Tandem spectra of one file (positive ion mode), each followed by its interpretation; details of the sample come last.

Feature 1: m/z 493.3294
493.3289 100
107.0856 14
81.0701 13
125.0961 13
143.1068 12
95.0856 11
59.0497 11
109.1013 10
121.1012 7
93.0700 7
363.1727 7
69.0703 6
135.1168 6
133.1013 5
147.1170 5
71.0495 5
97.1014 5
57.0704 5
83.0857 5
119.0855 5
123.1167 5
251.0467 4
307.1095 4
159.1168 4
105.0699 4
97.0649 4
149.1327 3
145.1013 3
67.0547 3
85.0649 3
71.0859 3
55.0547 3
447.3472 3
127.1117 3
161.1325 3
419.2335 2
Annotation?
C30H46NaO4+; most likely C30H46O4 as [M+Na]+. No structure assigned. (p = 0.77). RT = 342 s.
Peak formulas, by exact mass: 55.0547 C4H7+ | 57.0704 C4H9+ | 59.0497 C3H7O+ | 67.0547 C5H7+ | 69.0703 C5H9+ | 71.0495 C4H7O+ | 71.0859 C5H11+ | 81.0701 C6H9+ | 83.0857 C6H11+ | 85.0649 C5H9O+ | 93.0700 C7H9+ | 95.0856 C7H11+ | 97.0649 C6H9O+ | 97.1014 C7H13+ | 105.0699 C8H9+ | 107.0856 C8H11+ | 109.1013 C8H13+ | 119.0855 C9H11+ | 123.1167 C9H15+ | 127.1117 C8H15O+ | 135.1168 C10H15+ | 143.1068 C8H15O2+ | 145.1013 C11H13+ | 147.1170 C11H15+ | 149.1327 C11H17+ | 159.1168 C12H15+ | 161.1325 C12H17+ | 493.3289 C30H46NaO4+ (precursor)

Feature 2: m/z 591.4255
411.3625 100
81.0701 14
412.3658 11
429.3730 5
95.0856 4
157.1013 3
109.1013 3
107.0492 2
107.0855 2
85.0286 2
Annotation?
Tentatively CCC(CCC(C)C1CCC2C3C(=O)C=C4CC(OC5OC(CO)C(O)C(O)C5O)CCC4(C)C3CCC12C)C(C)C or a related isomer (C35H58O7, [M+H]+). Class: Steroids and steroid derivatives. (p = 0.67). RT = 343 s.
Peak formulas, by exact mass: 81.0701 C6H9+ | 411.3625 C29H47O+ | 429.3730 C29H49O2+
Chance of each structure for C35H58O7 [M+H]+: CCC(CCC(C)C1CCC2C3C(=O)C=C4CC(OC5OC(CO)C(O)C(O)C5O)CCC4(C)C3CCC12C)C(C)C 0.67 | none of these 0.33

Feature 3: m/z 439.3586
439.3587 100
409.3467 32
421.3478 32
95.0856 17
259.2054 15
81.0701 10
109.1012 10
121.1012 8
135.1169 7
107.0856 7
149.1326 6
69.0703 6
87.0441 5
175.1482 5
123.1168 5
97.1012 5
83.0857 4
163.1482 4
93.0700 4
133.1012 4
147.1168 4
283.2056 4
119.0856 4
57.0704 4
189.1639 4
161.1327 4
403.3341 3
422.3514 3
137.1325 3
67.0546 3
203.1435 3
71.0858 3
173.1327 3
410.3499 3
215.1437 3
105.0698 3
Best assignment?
Best ion formula, uncertain: C30H47O2+. A better scan would help confirm this. (p = 0.80). RT = 343 s.
Peak formulas, by exact mass: 57.0704 C4H9+ | 67.0546 C5H7+ | 69.0703 C5H9+ | 71.0858 C5H11+ | 81.0701 C6H9+ | 83.0857 C6H11+ | 87.0441 C4H7O2+ | 93.0700 C7H9+ | 95.0856 C7H11+ | 97.1012 C7H13+ | 105.0698 C8H9+ | 107.0856 C8H11+ | 109.1012 C8H13+ | 119.0856 C9H11+ | 123.1168 C9H15+ | 135.1169 C10H15+ | 137.1325 C10H17+ | 147.1168 C11H15+ | 149.1326 C11H17+ | 161.1327 C12H17+ | 163.1482 C12H19+ | 173.1327 C13H17+ | 175.1482 C13H19+ | 189.1639 C14H21+ | 203.1435 C14H19O+ | 215.1437 C15H19O+ | 259.2054 C18H27O+ | 283.2056 C20H27O+ | 409.3467 C29H45O+ | 421.3478 C30H45O+ | 439.3587 C30H47O2+ (precursor)

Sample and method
Organism: Homo sapiens
Instrument: Q Exactive
Method: C18 positive ESI, Q Exactive
Extract: ethanol-water (9:1)
Material: arm skin
Clinical group: healthy
Dataset: Amerindians UrbanizationGradient
MassIVE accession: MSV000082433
